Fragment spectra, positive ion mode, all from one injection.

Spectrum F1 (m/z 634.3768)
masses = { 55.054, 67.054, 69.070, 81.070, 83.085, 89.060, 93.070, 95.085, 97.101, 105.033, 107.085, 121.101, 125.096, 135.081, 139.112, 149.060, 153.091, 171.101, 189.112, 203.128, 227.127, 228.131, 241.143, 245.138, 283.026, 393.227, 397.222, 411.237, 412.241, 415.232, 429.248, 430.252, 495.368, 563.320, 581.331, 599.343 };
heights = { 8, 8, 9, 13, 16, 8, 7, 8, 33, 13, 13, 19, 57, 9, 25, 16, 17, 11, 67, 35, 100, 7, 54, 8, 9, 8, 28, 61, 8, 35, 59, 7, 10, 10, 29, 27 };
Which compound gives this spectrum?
Tentative composition C31H56NO12+. RT 6.0 min.
Fragment ions: 599.343: C31H51O11+ (H2O + NH3 lost) | 581.331: C31H49O10+ (2 H2O + NH3 lost) | 563.320: C31H47O9+ (H9NO3 lost) | 495.368: C29H51O6+ | 429.248: C22H37O8+ | 415.232: C21H35O8+ | 411.237: C22H35O7+ | 397.222: C21H33O7+ | 245.138: C12H21O5+ | 241.143: C13H21O4+ | 227.127: C12H19O4+ | 203.128: C10H19O4+ | 189.112: C9H17O4+ | 171.101: C9H15O3+ | 153.091: C9H13O2+ | 149.060: C9H9O2+ | 139.112: C9H15O+ | 135.081: C9H11O+ | 125.096: C8H13O+ | 121.101: C9H13+ | 107.085: C8H11+ | 105.033: C7H5O+ | 97.101: C7H13+ | 95.085: C7H11+ | 93.070: C7H9+ | 89.060: C4H9O2+ | 83.085: C6H11+ | 81.070: C6H9+ | 69.070: C5H9+ | 67.054: C5H7+ | 55.054: C4H7+

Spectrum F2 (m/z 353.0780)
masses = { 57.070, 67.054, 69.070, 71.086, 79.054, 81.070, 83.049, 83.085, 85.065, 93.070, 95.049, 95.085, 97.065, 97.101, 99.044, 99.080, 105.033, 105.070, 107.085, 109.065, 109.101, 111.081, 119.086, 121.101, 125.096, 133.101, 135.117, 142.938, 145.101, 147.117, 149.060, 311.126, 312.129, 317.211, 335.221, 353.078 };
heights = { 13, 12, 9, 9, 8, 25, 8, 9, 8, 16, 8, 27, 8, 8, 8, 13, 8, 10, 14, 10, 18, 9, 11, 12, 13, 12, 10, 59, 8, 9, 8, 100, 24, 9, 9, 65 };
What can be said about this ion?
Likely formula C18H18O5 ([M+K]+, ion C18H18KO5+). A better scan would help confirm this. RT 6.0 min.
Fragment ions: 353.078: C18H18KO5+ precursor | 149.060: C9H9O2+ | 147.117: C11H15+ | 145.101: C11H13+ | 142.938: C2KO5+ | 135.117: C10H15+ | 133.101: C10H13+ | 125.096: C8H13O+ | 121.101: C9H13+ | 119.086: C9H11+ | 111.081: C7H11O+ | 109.101: C8H13+ | 109.065: C7H9O+ | 107.085: C8H11+ | 105.070: C8H9+ | 105.033: C7H5O+ | 99.080: C6H11O+ | 99.044: C5H7O2+ | 97.101: C7H13+ | 97.065: C6H9O+ | 95.085: C7H11+ | 95.049: C6H7O+ | 93.070: C7H9+ | 85.065: C5H9O+ | 83.085: C6H11+ | 83.049: C5H7O+ | 81.070: C6H9+ | 79.054: C6H7+ | 71.086: C5H11+ | 69.070: C5H9+ | 67.054: C5H7+ | 57.070: C4H9+

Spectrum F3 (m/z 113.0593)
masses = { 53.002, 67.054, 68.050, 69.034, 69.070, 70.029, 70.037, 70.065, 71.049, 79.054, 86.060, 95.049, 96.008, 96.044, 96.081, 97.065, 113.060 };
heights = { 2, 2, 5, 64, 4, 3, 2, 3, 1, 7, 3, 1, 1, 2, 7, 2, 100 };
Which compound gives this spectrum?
Tentatively (Hydroxyethyl)methacrylate, C=C(C)C(=O)OCCO (C6H10O3, [M+H-H2O]+). RT 6.0 min.
Fragment ions: 113.060: C6H9O2+ precursor | 69.070: C5H9+ (CO2 lost) | 69.034: C4H5O+ (C2H4O lost)
Candidates for C6H10O3 [M+H-H2O]+, with the chance of each: (Hydroxyethyl)methacrylate, C=C(C)C(=O)OCCO (0.67) | none of these (0.33)

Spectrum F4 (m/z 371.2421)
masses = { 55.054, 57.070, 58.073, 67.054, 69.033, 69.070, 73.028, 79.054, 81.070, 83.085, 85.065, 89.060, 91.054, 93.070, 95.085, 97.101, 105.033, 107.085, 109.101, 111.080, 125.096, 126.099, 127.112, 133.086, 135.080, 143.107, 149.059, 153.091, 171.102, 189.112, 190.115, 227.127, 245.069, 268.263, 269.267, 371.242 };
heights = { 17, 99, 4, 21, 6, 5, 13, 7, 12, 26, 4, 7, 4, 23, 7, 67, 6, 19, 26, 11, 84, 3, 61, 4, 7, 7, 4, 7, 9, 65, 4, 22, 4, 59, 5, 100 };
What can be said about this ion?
Tentative composition C20H35O6+. RT 6.0 min.
Fragment ions: 371.242: C20H35O6+ precursor | 227.127: C12H19O4+ | 189.112: C9H17O4+ | 171.102: C9H15O3+ | 153.091: C9H13O2+ | 143.107: C8H15O2+ | 135.080: C9H11O+ | 127.112: C8H15O+ | 125.096: C8H13O+ | 111.080: C7H11O+ | 109.101: C8H13+ | 107.085: C8H11+ | 105.033: C7H5O+ | 97.101: C7H13+ | 95.085: C7H11+ | 93.070: C7H9+ | 89.060: C4H9O2+ | 83.085: C6H11+ | 81.070: C6H9+ | 79.054: C6H7+ | 73.028: C3H5O2+ | 69.070: C5H9+ | 69.033: C4H5O+ | 67.054: C5H7+ | 57.070: C4H9+ | 55.054: C4H7+

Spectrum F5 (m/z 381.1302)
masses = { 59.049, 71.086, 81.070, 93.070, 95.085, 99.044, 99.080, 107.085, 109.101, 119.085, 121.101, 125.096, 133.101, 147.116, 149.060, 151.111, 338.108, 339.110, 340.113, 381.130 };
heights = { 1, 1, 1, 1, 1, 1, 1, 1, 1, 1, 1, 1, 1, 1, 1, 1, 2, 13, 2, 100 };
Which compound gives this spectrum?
Composition C20H22NaO6+; not identified further. This ion alone may not settle the call. RT 6.0 min.

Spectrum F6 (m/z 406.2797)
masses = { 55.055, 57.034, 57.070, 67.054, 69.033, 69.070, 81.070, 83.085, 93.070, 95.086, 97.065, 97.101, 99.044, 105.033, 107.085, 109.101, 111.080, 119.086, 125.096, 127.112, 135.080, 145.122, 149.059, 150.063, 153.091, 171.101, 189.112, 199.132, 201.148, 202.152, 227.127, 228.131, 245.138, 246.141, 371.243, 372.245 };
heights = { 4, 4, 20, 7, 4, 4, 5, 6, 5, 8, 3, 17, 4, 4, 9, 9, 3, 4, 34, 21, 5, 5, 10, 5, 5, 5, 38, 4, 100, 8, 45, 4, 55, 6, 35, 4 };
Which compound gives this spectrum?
Tentative composition C20H40NO7+. RT 6.0 min.
Fragment ions: 371.243: C20H35O6+ (H2O + NH3 lost) | 245.138: C12H21O5+ | 201.148: C11H21O3+ | 199.132: C11H19O3+ | 189.112: C9H17O4+ | 171.101: C9H15O3+ | 153.091: C9H13O2+ | 149.059: C9H9O2+ | 145.122: C8H17O2+ | 135.080: C9H11O+ | 127.112: C8H15O+ | 125.096: C8H13O+ | 119.086: C9H11+ | 109.101: C8H13+ | 107.085: C8H11+ | 105.033: C7H5O+ | 99.044: C5H7O2+ | 97.101: C7H13+ | 95.086: C7H11+ | 93.070: C7H9+ | 83.085: C6H11+ | 81.070: C6H9+ | 69.070: C5H9+ | 69.033: C4H5O+ | 67.054: C5H7+ | 57.070: C4H9+ | 55.055: C4H7+

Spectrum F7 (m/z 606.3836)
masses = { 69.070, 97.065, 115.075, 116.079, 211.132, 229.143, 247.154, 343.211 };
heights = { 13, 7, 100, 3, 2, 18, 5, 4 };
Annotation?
Likely formula C30H52O11 ([M+NH4]+, ion C30H56NO11+). RT 6.0 min.
Fragment ions: 343.211: C18H31O6+ | 247.154: C12H23O5+ | 229.143: C12H21O4+ | 115.075: C6H11O2+ | 97.065: C6H9O+ | 69.070: C5H9+
Candidates for C30H52O11 [M+NH4]+, with the chance of each: O=C(O)CCCCCOC(=O)CCCCCOC(=O)CCCCCOC(=O)CCCCCOC(=O)CCCCCO (in silico) (0.15) | none of these (0.85)

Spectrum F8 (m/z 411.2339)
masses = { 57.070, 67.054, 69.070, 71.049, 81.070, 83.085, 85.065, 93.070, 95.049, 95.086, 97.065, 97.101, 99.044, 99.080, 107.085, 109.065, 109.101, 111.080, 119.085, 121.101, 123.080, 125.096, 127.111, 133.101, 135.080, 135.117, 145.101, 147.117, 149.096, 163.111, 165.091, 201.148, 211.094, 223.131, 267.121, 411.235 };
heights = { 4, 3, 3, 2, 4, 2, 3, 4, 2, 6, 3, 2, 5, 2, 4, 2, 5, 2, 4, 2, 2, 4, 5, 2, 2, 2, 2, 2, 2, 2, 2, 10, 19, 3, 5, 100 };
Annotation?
Tentative composition C20H36NaO7+. RT 6.0 min.
Fragment ions: 411.235: C20H36NaO7+ precursor | 267.121: C12H20NaO5+ | 223.131: C11H20NaO3+ | 211.094: C9H16NaO4+ | 201.148: C11H21O3+ | 165.091: C10H13O2+ | 163.111: C11H15O+ | 149.096: C10H13O+ | 147.117: C11H15+ | 145.101: C11H13+ | 135.117: C10H15+ | 135.080: C9H11O+ | 133.101: C10H13+ | 127.111: C8H15O+ | 125.096: C8H13O+ | 123.080: C8H11O+ | 121.101: C9H13+ | 119.085: C9H11+ | 111.080: C7H11O+ | 109.101: C8H13+ | 109.065: C7H9O+ | 107.085: C8H11+ | 99.080: C6H11O+ | 99.044: C5H7O2+ | 97.101: C7H13+ | 97.065: C6H9O+ | 95.086: C7H11+ | 95.049: C6H7O+ | 93.070: C7H9+ | 85.065: C5H9O+ | 83.085: C6H11+ | 81.070: C6H9+ | 71.049: C4H7O+ | 69.070: C5H9+ | 67.054: C5H7+ | 57.070: C4H9+

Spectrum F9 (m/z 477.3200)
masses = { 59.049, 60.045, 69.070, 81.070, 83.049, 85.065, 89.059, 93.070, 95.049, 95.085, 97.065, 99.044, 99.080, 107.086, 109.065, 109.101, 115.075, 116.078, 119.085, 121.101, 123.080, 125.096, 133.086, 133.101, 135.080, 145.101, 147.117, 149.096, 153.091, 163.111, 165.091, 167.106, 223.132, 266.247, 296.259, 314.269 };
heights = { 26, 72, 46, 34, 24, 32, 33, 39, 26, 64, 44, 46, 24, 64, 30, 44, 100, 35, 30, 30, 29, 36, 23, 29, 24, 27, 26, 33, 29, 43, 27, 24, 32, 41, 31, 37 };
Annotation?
Composition C28H45O6+; not identified further. A better scan would help confirm this. RT 6.1 min.
Fragment ions: 223.132: C13H19O3+ | 167.106: C10H15O2+ | 165.091: C10H13O2+ | 163.111: C11H15O+ | 153.091: C9H13O2+ | 149.096: C10H13O+ | 147.117: C11H15+ | 145.101: C11H13+ | 135.080: C9H11O+ | 133.101: C10H13+ | 125.096: C8H13O+ | 123.080: C8H11O+ | 121.101: C9H13+ | 119.085: C9H11+ | 115.075: C6H11O2+ | 109.101: C8H13+ | 109.065: C7H9O+ | 107.086: C8H11+ | 99.080: C6H11O+ | 99.044: C5H7O2+ | 97.065: C6H9O+ | 95.085: C7H11+ | 95.049: C6H7O+ | 93.070: C7H9+ | 85.065: C5H9O+ | 83.049: C5H7O+ | 81.070: C6H9+ | 69.070: C5H9+ | 59.049: C3H7O+

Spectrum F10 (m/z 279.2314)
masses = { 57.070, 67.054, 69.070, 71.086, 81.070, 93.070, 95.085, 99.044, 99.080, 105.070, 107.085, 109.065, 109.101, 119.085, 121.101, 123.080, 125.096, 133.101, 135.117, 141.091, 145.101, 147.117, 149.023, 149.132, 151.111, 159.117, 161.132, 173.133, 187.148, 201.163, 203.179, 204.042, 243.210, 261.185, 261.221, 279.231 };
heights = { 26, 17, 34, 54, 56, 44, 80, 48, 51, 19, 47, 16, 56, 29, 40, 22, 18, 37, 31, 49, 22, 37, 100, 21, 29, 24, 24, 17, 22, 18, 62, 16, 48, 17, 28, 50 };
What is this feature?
Composition C18H31O2+; not identified further. RT 6.1 min.
Fragment ions: 279.231: C18H31O2+ precursor | 261.221: C18H29O+ (H2O lost) | 243.210: C18H27+ (2 H2O lost) | 203.179: C15H23+ (C3H8O2 lost) | 201.163: C15H21+ (C3H10O2 lost) | 161.132: C12H17+ | 151.111: C10H15O+ | 149.132: C11H17+ | 147.117: C11H15+ | 145.101: C11H13+ | 141.091: C8H13O2+ | 135.117: C10H15+ | 133.101: C10H13+ | 125.096: C8H13O+ | 123.080: C8H11O+ | 121.101: C9H13+ | 119.085: C9H11+ | 109.101: C8H13+ | 109.065: C7H9O+ | 107.085: C8H11+ | 105.070: C8H9+ | 99.080: C6H11O+ | 99.044: C5H7O2+ | 95.085: C7H11+ | 93.070: C7H9+ | 81.070: C6H9+ | 71.086: C5H11+ | 69.070: C5H9+ | 67.054: C5H7+ | 57.070: C4H9+
Candidates for C18H30O2 [M+H]+, with the chance of each: 7-hydroxy-6,10,14-trimethylpentadeca-5,9,13-trien-2-one, CC(=O)CCC=C(C)C(O)CC=C(C)CCC=C(C)C (0.05) | 15-hydroxy-5,9,13-trimethylpentadeca-5,9,13-trien-2-one, CC(=O)CCC(C)=CCCC(C)=CCCC(C)=CCO (0.03) | CC(=O)CCC=C(CO)CCC=C(C)CCC=C(C)C (0.03) | none of these (0.89)

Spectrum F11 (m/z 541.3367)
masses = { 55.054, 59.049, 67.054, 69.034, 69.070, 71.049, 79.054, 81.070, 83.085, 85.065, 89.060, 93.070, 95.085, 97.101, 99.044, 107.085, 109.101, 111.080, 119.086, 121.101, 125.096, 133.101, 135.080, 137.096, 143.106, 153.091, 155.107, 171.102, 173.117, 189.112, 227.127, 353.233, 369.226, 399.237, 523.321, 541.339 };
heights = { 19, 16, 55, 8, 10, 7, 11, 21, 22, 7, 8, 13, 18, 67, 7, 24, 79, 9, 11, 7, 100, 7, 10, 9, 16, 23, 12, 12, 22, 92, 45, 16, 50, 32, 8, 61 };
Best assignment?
Tentative composition C29H49O9+. A better scan would help confirm this. RT 6.1 min.
Fragment ions: 541.339: C29H49O9+ precursor | 399.237: C21H35O7+ | 369.226: C20H33O6+ | 227.127: C12H19O4+ | 189.112: C9H17O4+ | 173.117: C9H17O3+ | 171.102: C9H15O3+ | 155.107: C9H15O2+ | 153.091: C9H13O2+ | 143.106: C8H15O2+ | 137.096: C9H13O+ | 135.080: C9H11O+ | 133.101: C10H13+ | 125.096: C8H13O+ | 121.101: C9H13+ | 119.086: C9H11+ | 111.080: C7H11O+ | 109.101: C8H13+ | 107.085: C8H11+ | 99.044: C5H7O2+ | 97.101: C7H13+ | 95.085: C7H11+ | 93.070: C7H9+ | 89.060: C4H9O2+ | 85.065: C5H9O+ | 83.085: C6H11+ | 81.070: C6H9+ | 79.054: C6H7+ | 71.049: C4H7O+ | 69.070: C5H9+ | 69.034: C4H5O+ | 67.054: C5H7+ | 59.049: C3H7O+ | 55.054: C4H7+

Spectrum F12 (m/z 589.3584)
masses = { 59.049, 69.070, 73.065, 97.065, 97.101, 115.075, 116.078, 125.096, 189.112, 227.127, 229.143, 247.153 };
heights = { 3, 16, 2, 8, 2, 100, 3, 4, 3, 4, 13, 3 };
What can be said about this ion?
Tentative composition C30H53O11+. This ion alone may not settle the call. RT 6.1 min.
Fragment ions: 229.143: C12H21O4+ | 115.075: C6H11O2+ | 97.065: C6H9O+ | 69.070: C5H9+

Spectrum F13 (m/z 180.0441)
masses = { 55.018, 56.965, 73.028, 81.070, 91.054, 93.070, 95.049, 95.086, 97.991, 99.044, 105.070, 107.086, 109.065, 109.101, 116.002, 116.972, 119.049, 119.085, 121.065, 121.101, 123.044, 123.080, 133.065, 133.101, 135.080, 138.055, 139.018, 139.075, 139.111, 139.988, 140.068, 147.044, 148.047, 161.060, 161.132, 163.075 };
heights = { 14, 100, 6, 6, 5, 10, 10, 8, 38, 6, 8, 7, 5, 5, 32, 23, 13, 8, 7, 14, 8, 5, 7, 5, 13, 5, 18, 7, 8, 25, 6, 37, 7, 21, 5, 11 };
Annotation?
By mass alone: 105.070 C8H9+, 99.044 C5H7O2+, 73.028 C3H5O2+, 55.018 C3H3O+. RT 6.1 min.

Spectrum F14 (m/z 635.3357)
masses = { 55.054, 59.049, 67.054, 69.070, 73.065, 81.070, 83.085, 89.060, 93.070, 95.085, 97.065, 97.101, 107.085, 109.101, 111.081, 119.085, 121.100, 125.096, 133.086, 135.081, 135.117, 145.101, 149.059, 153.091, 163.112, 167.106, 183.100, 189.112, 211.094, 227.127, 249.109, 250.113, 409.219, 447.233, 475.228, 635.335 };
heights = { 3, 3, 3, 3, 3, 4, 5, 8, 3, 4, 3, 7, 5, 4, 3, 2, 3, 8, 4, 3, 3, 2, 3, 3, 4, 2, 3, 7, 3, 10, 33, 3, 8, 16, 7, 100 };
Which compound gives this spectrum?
By mass alone: 163.112 C11H15O+, 145.101 C11H13+, 135.117 C10H15+, 135.081 C9H11O+, 133.086 C6H13O3+, 125.096 C8H13O+, 119.085 C9H11+, 111.081 C7H11O+, 109.101 C8H13+, 107.085 C8H11+, 97.101 C7H13+, 97.065 C6H9O+, 95.085 C7H11+, 93.070 C7H9+, 89.060 C4H9O2+, 83.085 C6H11+, 81.070 C6H9+, 73.065 C4H9O+, 69.070 C5H9+, 67.054 C5H7+, 59.049 C3H7O+, 55.054 C4H7+. Commonly read as 89.060 (polyethylene glycol unit), though other structures fit. RT 6.1 min.

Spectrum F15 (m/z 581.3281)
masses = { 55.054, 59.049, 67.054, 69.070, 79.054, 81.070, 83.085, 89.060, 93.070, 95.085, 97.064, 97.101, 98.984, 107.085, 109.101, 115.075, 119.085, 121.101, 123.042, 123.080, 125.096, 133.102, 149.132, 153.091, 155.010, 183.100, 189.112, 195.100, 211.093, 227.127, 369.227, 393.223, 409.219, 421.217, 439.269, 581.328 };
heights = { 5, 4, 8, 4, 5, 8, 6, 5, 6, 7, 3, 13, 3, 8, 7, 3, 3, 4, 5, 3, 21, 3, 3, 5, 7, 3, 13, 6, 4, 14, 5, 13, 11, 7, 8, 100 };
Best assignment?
Likely formula C29H50O10 ([M+Na]+, ion C29H50NaO10+). This ion alone may not settle the call. RT 6.1 min.
Fragment ions: 581.328: C29H50NaO10+ precursor | 439.269: C24H39O7+ | 409.219: C20H34NaO7+ | 393.223: C20H34NaO6+ | 369.227: C20H33O6+ | 227.127: C12H19O4+ | 211.093: C9H16NaO4+ | 195.100: C9H16NaO3+ | 189.112: C9H17O4+ | 153.091: C9H13O2+ | 149.132: C11H17+ | 133.102: C10H13+ | 125.096: C8H13O+ | 123.080: C8H11O+ | 123.042: C5H8NaO2+ | 121.101: C9H13+ | 119.085: C9H11+ | 115.075: C6H11O2+ | 109.101: C8H13+ | 107.085: C8H11+ | 97.101: C7H13+ | 97.064: C6H9O+ | 95.085: C7H11+ | 93.070: C7H9+ | 89.060: C4H9O2+ | 83.085: C6H11+ | 81.070: C6H9+ | 79.054: C6H7+ | 69.070: C5H9+ | 67.054: C5H7+ | 59.049: C3H7O+ | 55.054: C4H7+

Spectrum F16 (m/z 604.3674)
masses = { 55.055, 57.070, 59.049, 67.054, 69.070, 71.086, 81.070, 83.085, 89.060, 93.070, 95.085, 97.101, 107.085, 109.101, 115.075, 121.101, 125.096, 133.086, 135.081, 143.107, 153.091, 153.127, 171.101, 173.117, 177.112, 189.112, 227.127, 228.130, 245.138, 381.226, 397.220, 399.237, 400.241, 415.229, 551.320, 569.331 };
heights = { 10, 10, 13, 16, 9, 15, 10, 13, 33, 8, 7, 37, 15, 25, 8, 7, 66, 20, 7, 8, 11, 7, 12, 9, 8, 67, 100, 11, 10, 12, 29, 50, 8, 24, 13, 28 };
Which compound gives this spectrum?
Tentative composition C30H54NO11+. RT 6.1 min.
Fragment ions: 569.331: C30H49O10+ (H2O + NH3 lost) | 551.320: C30H47O9+ (2 H2O + NH3 lost) | 399.237: C21H35O7+ | 381.226: C21H33O6+ | 245.138: C12H21O5+ | 227.127: C12H19O4+ | 189.112: C9H17O4+ | 177.112: C8H17O4+ | 173.117: C9H17O3+ | 171.101: C9H15O3+ | 153.127: C10H17O+ | 153.091: C9H13O2+ | 143.107: C8H15O2+ | 135.081: C9H11O+ | 133.086: C6H13O3+ | 125.096: C8H13O+ | 121.101: C9H13+ | 115.075: C6H11O2+ | 109.101: C8H13+ | 107.085: C8H11+ | 97.101: C7H13+ | 95.085: C7H11+ | 93.070: C7H9+ | 89.060: C4H9O2+ | 83.085: C6H11+ | 81.070: C6H9+ | 71.086: C5H11+ | 69.070: C5H9+ | 67.054: C5H7+ | 59.049: C3H7O+ | 57.070: C4H9+ | 55.055: C4H7+

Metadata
Source given for the study: built environment
Acquired on: Q Exactive
Study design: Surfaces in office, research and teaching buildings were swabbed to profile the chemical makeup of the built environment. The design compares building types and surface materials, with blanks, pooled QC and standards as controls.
Method: C18 positive ESI Q Exactive Plus
Surface location: couch_Rarmrest
Extract: 50% ethanol
Setting: office building
Material: wood surface swab
Data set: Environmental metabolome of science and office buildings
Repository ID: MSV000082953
